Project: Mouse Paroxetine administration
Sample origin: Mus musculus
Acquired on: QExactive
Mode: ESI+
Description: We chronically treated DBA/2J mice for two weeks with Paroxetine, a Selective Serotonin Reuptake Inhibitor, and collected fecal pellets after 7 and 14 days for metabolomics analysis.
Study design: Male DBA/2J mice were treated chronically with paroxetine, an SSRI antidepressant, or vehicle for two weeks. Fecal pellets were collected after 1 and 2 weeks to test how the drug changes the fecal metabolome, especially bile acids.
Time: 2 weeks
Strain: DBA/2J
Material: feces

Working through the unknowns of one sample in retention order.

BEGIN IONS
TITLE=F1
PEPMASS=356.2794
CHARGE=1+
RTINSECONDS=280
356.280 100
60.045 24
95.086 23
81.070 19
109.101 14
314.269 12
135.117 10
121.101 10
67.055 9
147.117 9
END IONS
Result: Ion C20H38NO4+, likely [M+H]+ of C20H37NO4; structure open.
Peaks:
60.045 C2H6NO+
67.055 C5H7+
81.070 C6H9+
95.086 C7H11+
109.101 C8H13+
121.101 C9H13+
135.117 C10H15+
147.117 C11H15+
314.269 C18H36NO3+
356.280 precursor

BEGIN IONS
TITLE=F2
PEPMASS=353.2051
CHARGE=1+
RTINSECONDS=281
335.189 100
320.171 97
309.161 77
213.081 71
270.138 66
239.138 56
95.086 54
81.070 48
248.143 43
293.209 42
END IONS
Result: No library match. Formula: undetermined. Small ions: 95.086 C7H11+, 81.070 C6H9+.

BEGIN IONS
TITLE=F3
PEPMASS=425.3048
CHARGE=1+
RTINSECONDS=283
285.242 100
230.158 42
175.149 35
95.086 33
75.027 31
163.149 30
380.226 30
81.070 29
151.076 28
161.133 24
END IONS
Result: Ion C28H41O3+, likely [M+H]+ of C28H40O3; structure open. This scan alone may not settle the call.
Peaks:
81.070 C6H9+
95.086 C7H11+
151.076 C9H11O2+
161.133 C12H17+
163.149 C12H19+
175.149 C13H19+
285.242 C17H33O3+
